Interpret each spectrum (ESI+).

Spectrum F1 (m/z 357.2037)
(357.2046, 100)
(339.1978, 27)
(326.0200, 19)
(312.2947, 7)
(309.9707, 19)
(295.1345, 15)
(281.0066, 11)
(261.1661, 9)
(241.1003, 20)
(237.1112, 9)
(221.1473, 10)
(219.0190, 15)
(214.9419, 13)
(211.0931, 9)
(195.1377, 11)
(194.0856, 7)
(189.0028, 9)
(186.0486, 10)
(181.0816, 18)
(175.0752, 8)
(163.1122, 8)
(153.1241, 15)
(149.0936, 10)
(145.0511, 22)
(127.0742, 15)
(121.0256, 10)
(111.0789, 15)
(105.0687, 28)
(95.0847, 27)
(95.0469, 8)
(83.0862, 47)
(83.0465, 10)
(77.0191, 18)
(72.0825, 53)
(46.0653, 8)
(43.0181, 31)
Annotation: Low-mass fragments fit 163.1122 C11H15O+, 95.0847 C7H11+, 83.0862 C6H11+, 46.0653 C2H8N+, 43.0181 C2H3O+. No confident formula. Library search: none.

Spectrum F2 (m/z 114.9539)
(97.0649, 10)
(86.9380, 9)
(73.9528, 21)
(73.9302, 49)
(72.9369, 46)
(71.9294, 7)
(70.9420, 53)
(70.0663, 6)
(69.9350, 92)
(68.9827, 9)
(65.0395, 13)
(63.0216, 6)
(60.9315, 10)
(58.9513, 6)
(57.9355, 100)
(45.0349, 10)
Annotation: Reads as inorganic or metal-containing ion. Estimated probability 0.80.

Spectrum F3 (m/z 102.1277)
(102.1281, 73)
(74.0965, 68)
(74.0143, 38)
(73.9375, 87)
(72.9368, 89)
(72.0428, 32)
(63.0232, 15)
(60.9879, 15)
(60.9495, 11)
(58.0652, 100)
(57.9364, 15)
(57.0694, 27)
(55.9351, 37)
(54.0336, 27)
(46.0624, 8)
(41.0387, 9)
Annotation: [M+H]+ of C6H15N; best candidate, uncertain: Triethylamine, CCN(CC)CC. Much of the strong signal is not assigned to this ion.

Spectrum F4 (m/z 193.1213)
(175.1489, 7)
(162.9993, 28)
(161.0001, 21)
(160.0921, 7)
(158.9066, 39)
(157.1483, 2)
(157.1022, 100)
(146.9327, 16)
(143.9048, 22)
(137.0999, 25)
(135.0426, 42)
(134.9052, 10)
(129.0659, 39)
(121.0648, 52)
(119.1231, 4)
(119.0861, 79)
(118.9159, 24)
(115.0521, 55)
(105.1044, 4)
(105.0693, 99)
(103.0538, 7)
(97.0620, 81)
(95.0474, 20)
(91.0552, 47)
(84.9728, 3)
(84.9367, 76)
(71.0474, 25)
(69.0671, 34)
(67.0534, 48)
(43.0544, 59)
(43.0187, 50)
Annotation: The ion is C12H17O2+.

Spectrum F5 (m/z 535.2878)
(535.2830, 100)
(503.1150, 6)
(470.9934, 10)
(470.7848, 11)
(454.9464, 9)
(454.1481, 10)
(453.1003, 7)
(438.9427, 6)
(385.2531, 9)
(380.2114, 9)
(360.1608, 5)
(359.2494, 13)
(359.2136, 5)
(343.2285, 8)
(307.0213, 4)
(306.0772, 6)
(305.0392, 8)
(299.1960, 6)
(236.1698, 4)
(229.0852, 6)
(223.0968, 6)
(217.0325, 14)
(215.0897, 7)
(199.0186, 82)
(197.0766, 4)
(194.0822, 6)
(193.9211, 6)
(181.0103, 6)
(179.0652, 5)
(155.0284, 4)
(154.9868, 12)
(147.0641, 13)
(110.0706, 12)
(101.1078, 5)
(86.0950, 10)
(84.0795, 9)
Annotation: Low-mass fragments fit 110.0706 C5H8N3+, 101.1078 C5H13N2+. No confident formula. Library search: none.

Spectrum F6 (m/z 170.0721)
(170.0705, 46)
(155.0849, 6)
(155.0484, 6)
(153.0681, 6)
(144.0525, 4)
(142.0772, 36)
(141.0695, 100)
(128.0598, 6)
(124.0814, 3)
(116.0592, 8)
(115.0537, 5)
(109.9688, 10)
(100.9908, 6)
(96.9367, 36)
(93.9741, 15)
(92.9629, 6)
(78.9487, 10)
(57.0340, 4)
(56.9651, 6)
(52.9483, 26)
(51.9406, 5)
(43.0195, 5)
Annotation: Neutral losses: CO to 142.0772. Low-mass fragments fit 141.0695 C11H9+. No confident formula. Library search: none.

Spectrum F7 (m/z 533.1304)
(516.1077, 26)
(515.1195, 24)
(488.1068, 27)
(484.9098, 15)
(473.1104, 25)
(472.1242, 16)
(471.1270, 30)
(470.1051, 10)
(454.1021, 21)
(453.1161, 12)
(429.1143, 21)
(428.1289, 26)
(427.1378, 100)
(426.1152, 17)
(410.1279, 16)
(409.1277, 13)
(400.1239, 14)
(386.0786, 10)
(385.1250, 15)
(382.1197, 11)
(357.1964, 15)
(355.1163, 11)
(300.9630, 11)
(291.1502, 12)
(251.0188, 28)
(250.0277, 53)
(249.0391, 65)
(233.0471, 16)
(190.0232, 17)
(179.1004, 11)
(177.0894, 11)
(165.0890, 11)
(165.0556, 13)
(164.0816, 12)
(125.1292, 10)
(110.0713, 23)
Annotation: Neutral losses: H2O to 515.1195, C2H4O2 to 473.1104. No confident formula. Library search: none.

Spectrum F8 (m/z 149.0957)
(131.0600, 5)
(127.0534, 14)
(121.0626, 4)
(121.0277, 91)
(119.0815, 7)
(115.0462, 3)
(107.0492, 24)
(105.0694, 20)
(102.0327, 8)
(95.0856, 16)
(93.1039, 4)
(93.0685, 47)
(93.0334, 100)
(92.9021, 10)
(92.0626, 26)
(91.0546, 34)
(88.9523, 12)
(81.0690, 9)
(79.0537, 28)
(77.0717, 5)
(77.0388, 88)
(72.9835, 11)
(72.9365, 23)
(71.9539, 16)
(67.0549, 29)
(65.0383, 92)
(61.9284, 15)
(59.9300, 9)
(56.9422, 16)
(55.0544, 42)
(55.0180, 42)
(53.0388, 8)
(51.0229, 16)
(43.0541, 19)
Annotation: Likely formula C10H12O ([M+H]+, ion C10H13O+). Estimated probability 0.71.
Annotated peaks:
107.0492 = C7H7O+
105.0694 = C8H9+
95.0856 = C7H11+
93.0334 = C6H5O+
92.0626 = C7H8+•
91.0546 = C7H7+
81.0690 = C6H9+
79.0537 = C6H7+
77.0388 = C6H5+
67.0549 = C5H7+
65.0383 = C5H5+
55.0544 = C4H7+
55.0180 = C3H3O+
53.0388 = C4H5+
51.0229 = C4H3+
43.0541 = C3H7+

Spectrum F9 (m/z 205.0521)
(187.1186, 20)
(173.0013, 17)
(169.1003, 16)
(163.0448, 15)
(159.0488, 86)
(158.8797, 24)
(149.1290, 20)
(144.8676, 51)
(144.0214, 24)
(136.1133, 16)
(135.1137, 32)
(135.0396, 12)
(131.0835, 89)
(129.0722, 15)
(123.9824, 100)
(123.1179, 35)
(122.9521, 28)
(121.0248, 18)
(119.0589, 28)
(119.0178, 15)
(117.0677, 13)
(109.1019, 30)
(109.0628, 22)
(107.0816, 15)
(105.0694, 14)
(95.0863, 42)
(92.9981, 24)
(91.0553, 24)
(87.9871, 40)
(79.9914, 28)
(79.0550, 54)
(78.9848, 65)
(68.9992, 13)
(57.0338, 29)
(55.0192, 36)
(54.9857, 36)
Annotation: Low-mass fragments fit 109.1019 C8H13+, 79.0550 C6H7+, 57.0338 C3H5O+. No confident formula. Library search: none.

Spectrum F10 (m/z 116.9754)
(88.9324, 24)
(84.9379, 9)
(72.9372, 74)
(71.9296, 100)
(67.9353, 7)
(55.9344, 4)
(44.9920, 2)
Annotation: Reads as inorganic or metal-containing ion. Estimated probability 0.80.

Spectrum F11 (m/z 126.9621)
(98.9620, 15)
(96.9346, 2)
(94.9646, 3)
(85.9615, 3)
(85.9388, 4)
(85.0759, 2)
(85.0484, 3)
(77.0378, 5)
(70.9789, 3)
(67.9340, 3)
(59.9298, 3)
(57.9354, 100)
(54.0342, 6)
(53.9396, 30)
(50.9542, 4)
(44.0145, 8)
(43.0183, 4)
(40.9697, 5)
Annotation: Reads as inorganic or metal-containing ion. Estimated probability 0.80.

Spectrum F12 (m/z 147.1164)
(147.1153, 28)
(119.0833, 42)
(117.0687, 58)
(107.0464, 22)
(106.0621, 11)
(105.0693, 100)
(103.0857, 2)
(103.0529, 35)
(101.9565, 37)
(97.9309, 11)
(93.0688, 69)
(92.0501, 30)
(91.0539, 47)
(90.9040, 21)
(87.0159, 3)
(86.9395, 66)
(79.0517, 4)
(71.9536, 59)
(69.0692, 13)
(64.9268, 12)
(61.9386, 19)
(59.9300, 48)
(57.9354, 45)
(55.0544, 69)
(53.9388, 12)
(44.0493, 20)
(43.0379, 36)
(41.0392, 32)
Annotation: The ion is C11H15+. Much of the strong signal is not assigned to this ion.

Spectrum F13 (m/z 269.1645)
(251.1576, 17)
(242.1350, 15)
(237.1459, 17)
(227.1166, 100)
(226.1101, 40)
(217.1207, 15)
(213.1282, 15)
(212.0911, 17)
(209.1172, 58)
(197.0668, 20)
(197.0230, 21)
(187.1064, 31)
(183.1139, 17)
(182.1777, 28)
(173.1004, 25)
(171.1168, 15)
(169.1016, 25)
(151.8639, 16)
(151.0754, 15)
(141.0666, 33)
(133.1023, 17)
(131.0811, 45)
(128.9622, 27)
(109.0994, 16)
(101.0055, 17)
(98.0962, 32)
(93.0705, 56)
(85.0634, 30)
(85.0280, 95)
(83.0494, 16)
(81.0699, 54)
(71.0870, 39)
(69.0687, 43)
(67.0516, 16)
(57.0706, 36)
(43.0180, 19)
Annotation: Low-mass fragments fit 171.1168 C13H15+, 169.1016 C13H13+, 98.0962 C6H12N+, 93.0705 C7H9+, 83.0494 C5H7O+, 81.0699 C6H9+, 57.0706 C4H9+, 43.0180 C2H3O+. No confident formula. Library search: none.

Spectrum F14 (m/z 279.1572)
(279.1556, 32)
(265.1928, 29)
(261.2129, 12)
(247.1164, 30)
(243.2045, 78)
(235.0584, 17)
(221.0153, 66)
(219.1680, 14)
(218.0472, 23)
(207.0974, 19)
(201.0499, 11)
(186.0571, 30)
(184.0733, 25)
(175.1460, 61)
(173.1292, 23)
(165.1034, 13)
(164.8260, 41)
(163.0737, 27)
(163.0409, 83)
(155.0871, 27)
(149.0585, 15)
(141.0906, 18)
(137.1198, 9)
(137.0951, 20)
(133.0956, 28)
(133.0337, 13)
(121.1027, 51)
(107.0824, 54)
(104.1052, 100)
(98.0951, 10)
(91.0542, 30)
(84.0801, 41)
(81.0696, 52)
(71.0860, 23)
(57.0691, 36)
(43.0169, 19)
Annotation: Low-mass fragments fit 91.0542 C7H7+, 84.0801 C5H10N+, 81.0696 C6H9+, 71.0860 C5H11+, 57.0691 C4H9+. No confident formula. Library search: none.

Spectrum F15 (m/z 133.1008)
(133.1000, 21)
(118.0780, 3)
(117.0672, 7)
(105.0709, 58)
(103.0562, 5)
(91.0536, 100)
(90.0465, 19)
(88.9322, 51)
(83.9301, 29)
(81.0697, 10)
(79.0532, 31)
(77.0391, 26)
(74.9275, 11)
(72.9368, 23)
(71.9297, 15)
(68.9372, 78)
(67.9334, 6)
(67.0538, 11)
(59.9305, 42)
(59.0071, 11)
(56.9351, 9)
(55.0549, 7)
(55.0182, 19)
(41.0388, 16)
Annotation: The ion is C10H13+.

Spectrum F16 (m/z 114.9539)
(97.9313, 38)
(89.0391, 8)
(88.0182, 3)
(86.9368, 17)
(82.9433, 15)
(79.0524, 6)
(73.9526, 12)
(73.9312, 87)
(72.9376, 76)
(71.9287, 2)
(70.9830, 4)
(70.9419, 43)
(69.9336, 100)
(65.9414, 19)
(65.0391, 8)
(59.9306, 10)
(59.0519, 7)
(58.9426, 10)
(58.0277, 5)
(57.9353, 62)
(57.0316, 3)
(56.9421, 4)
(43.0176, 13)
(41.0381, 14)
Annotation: Reads as inorganic or metal-containing ion. Estimated probability 0.80.

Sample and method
Sample origin: Homo sapiens
Instrument: 6545 Q-TOF LC/MS
Data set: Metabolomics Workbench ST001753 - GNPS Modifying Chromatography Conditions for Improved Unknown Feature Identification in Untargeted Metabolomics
